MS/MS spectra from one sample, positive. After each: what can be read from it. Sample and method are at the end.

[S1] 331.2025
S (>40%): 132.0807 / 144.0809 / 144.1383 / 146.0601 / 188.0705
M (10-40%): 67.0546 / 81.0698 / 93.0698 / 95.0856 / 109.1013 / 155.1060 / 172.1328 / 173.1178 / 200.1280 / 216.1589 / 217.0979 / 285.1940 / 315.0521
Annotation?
Main product ions: 188.0705 C11H10NO2+, 146.0601 C9H8NO+, 144.0809 C10H10N+. Tentative composition C19H27N2O3+. tR 4.0 min.

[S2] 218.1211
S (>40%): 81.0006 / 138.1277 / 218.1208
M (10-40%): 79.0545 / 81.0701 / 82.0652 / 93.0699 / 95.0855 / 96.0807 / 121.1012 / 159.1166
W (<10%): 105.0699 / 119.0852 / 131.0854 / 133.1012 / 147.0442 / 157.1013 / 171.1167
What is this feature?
Main product ions: 138.1277 C9H16N+, 121.1012 C9H13+, 93.0699 C7H9+, 81.0006 CH5O2S+. Tentative composition C10H20NO2S+. tR 3.8 min.
Structure candidates for C10H19NO2S [M+H]+, most likely first: 9-methylsulfonylnonanenitrile, CS(=O)(=O)CCCCCCCCC#N, p=44%; other, p=56%

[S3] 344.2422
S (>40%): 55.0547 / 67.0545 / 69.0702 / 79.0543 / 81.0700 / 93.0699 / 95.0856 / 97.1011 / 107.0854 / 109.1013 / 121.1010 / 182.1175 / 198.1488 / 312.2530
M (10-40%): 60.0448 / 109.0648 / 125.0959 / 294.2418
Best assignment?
Fragments: 97.1011 C7H13+, 95.0856 C7H11+. Tentative composition C18H34NO5+. tR 4.6 min.

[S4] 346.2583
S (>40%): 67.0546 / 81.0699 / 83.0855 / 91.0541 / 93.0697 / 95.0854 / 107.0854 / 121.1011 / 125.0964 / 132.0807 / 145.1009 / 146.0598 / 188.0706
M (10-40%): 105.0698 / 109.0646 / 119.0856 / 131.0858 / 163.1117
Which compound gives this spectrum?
Tentative composition C18H36NO5+. tR 4.5 min.

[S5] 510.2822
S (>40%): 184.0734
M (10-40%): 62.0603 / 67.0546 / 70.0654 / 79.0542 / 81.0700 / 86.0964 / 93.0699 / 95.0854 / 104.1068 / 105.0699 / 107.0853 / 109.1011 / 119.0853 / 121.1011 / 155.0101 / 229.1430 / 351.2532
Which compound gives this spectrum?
Tentative formulas, best first: C23H45NO9P+, score 0.78. Top candidate: [M+H]+ of C23H44NO9P. Under C23H45NO9P+: assigned ions: 184.0734 C5H15NO4P+, 67.0546 C5H7+. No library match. tR 4.5 min.

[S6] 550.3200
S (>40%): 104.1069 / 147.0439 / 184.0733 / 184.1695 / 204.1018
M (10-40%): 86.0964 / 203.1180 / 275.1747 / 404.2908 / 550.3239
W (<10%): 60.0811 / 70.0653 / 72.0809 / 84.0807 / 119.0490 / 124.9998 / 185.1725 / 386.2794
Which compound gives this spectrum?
Fragments with one fitting formula: 104.1069 C5H14NO+, 86.0964 C5H12N+, 72.0809 C4H10N+, 70.0653 C4H8N+. No confident formula. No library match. tR 4.0 min.

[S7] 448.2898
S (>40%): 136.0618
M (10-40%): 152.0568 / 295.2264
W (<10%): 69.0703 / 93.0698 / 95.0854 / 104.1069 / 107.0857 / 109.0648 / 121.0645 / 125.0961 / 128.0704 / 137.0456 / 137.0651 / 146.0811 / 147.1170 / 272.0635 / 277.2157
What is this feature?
Fragments with one fitting formula: 146.0811 C6H12NO3+, 137.0456 C5H5N4O+, 136.0618 C5H6N5+, 109.0648 C7H9O+, 95.0854 C7H11+. No confident formula. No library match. tR 4.6 min.

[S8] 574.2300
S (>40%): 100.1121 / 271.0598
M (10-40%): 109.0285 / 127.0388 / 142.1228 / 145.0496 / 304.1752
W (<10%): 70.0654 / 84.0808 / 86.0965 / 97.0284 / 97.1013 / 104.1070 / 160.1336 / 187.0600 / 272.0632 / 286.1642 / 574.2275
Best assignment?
Fragments with one fitting formula: 145.0496 C6H9O4+, 142.1228 C8H16NO+, 127.0388 C6H7O3+, 109.0285 C6H5O2+, 100.1121 C6H14N+. No confident formula. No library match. tR 3.8 min.

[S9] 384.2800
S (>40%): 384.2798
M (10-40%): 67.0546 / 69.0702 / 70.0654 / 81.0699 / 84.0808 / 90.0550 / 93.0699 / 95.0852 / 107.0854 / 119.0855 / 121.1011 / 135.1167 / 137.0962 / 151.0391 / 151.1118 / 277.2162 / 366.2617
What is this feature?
Fragments with one fitting formula: 107.0854 C8H11+, 95.0852 C7H11+, 90.0550 C3H8NO2+, 81.0699 C6H9+, 70.0654 C4H8N+. No confident formula. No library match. tR 4.0 min.

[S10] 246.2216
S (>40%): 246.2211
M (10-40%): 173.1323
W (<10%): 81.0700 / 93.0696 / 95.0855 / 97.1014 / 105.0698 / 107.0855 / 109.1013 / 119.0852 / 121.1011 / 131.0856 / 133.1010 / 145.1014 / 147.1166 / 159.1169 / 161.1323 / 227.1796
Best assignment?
Assigned ions: 173.1323 C13H17+, 161.1323 C12H17+, 133.1010 C10H13+, 121.1011 C9H13+, 119.0852 C9H11+, 95.0855 C7H11+. Tentative composition C17H28N+. tR 4.6 min.

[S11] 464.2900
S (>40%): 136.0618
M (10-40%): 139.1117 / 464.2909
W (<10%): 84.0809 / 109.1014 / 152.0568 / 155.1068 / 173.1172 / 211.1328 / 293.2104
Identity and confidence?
Fragments with one fitting formula: 173.1172 C9H17O3+, 139.1117 C9H15O+, 136.0618 C5H6N5+. No confident formula. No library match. tR 4.0 min.

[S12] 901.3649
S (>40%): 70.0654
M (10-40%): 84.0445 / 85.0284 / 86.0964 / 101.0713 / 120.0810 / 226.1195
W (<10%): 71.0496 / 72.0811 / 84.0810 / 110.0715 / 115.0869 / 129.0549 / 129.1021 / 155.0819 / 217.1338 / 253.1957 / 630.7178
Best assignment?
Fragments with one fitting formula: 101.0713 C4H9N2O+, 86.0964 C5H12N+, 85.0284 C4H5O2+, 84.0445 C4H6NO+, 70.0654 C4H8N+. No confident formula. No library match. tR 4.2 min.

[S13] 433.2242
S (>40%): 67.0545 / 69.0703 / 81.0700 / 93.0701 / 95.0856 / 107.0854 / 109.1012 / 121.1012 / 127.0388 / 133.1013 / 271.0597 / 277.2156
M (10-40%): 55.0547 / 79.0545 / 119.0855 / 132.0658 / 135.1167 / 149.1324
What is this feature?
Fragments with one fitting formula: 127.0388 C6H7O3+, 109.1012 C8H13+, 93.0701 C7H9+, 81.0700 C6H9+, 67.0545 C5H7+. Tentative formulas, best first: C24H34ClN2O3+, score 0.13. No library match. tR 4.4 min.

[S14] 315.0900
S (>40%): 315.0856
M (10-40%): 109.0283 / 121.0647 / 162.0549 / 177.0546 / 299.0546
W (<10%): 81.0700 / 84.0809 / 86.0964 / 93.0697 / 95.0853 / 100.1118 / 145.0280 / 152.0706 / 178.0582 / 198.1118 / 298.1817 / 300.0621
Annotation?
Fragments with one fitting formula: 121.0647 C8H9O+, 109.0283 C6H5O2+, 95.0853 C7H11+, 86.0964 C5H12N+, 81.0700 C6H9+. No confident formula. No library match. tR 3.8 min.

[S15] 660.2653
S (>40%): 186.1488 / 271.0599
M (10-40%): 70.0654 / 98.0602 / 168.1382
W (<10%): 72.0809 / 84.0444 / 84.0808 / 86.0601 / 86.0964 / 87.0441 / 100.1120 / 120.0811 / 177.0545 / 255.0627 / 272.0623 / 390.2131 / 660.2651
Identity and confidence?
Fragments with one fitting formula: 168.1382 C10H18NO+, 100.1120 C6H14N+, 98.0602 C5H8NO+, 86.0964 C5H12N+, 70.0654 C4H8N+. Tentative formulas, best first: C33H42NO13+, score 0.30. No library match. tR 3.9 min.

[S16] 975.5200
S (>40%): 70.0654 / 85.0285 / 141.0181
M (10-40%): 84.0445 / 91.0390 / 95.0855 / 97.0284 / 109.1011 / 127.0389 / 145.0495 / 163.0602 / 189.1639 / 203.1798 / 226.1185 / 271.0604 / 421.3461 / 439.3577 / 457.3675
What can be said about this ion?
Fragments with one fitting formula: 141.0181 C6H5O4+, 95.0855 C7H11+, 85.0285 C4H5O2+, 84.0445 C4H6NO+, 70.0654 C4H8N+. No confident formula. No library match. tR 4.0 min.

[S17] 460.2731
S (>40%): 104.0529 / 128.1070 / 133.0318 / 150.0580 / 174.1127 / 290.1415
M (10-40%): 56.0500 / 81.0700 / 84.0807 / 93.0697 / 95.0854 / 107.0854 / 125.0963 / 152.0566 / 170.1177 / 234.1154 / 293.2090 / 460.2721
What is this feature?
Fragments with one fitting formula: 174.1127 C8H16NO3+, 128.1070 C7H14NO+, 95.0854 C7H11+, 81.0700 C6H9+, 56.0500 C3H6N+. Tentative formulas, best first: C23H42NO6S+, score 0.33. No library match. tR 4.2 min.

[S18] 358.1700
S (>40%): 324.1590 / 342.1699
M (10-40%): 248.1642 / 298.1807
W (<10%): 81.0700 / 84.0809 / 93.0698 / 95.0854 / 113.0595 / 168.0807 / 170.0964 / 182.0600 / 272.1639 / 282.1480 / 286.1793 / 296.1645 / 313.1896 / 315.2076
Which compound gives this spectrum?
Fragments with one fitting formula: 113.0595 C6H9O2+, 95.0854 C7H11+, 93.0698 C7H9+, 84.0809 C5H10N+, 81.0700 C6H9+. No confident formula. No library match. tR 3.9 min.

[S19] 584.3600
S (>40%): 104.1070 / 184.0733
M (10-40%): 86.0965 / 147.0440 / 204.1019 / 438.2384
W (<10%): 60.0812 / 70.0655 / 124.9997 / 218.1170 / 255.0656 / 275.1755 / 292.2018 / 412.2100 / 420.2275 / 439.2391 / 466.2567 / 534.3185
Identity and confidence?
Fragments with one fitting formula: 104.1070 C5H14NO+, 86.0965 C5H12N+, 60.0812 C3H10N+. No confident formula. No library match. tR 4.1 min.

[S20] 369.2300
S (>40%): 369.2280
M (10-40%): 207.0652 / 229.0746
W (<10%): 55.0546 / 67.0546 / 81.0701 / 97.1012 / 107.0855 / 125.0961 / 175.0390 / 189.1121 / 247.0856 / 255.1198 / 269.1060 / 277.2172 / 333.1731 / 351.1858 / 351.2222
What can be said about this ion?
Fragments with one fitting formula: 125.0961 C8H13O+, 107.0855 C8H11+, 97.1012 C7H13+, 81.0701 C6H9+, 67.0546 C5H7+. No confident formula. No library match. tR 4.4 min.

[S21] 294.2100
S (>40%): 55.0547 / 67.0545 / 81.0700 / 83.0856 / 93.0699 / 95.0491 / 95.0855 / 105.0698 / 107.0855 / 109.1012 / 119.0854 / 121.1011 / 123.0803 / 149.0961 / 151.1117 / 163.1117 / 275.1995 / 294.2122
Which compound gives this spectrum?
Fragments with one fitting formula: 93.0699 C7H9+, 83.0856 C6H11+, 81.0700 C6H9+, 67.0545 C5H7+, 55.0547 C4H7+. No confident formula. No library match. tR 4.1 min.

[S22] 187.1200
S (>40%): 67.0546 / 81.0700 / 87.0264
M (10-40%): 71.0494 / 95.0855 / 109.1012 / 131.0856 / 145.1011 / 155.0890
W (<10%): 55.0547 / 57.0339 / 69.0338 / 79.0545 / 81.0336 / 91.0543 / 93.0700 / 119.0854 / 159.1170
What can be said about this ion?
Fragments with one fitting formula: 109.1012 C8H13+, 95.0855 C7H11+, 93.0700 C7H9+, 81.0700 C6H9+, 67.0546 C5H7+. No confident formula. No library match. tR 4.3 min.

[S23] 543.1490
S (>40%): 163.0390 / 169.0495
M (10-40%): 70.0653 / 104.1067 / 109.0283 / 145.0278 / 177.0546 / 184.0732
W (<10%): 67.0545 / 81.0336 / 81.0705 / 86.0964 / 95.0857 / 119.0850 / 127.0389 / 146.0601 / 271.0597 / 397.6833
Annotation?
Fragments with one fitting formula: 169.0495 C8H9O4+, 127.0389 C6H7O3+, 109.0283 C6H5O2+, 104.1067 C5H14NO+, 70.0653 C4H8N+. No confident formula. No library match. tR 4.6 min.

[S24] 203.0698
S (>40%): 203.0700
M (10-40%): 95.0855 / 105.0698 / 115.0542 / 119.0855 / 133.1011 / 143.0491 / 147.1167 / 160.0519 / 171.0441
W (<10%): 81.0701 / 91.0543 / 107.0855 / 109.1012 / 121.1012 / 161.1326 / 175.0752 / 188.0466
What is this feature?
Precursor loses CO to 175.0752, CH4O to 171.0441, C2H4O2 to 143.0491. Fragment formulas: 171.0441 C11H7O2+, 143.0491 C10H7O+. The ion is C12H11O3+. tR 4.2 min.
Structure candidates for C12H12O4 [M+H-H2O]+, most likely first: Feruperic acid, COc1cc(C=CC=CC(=O)O)ccc1O, p=10%; Niveoglaucin A, COc1c(O)cccc1C=CC=CC(=O)O, p=7%; other, p=83%

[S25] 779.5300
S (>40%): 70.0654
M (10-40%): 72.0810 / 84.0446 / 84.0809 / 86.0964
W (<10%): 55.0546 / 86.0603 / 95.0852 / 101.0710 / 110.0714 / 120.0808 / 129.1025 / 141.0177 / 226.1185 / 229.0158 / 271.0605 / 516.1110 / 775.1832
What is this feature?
Fragments with one fitting formula: 86.0964 C5H12N+, 84.0809 C5H10N+, 84.0446 C4H6NO+, 72.0810 C4H10N+, 70.0654 C4H8N+. No confident formula. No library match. tR 4.2 min.

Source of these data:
Source given for the study: C57BL/6N
Mass spectrometer: Q Exactive
Run details: latitude and longitude as deposited: 42.06 N, 87.67 W; material: control food; extract: methanol-water (1:1); method: C18 reverse phase, positive mode, Q Exactive; time: pre sleep deprivation
Dataset: ONR Primary - Stool
Repository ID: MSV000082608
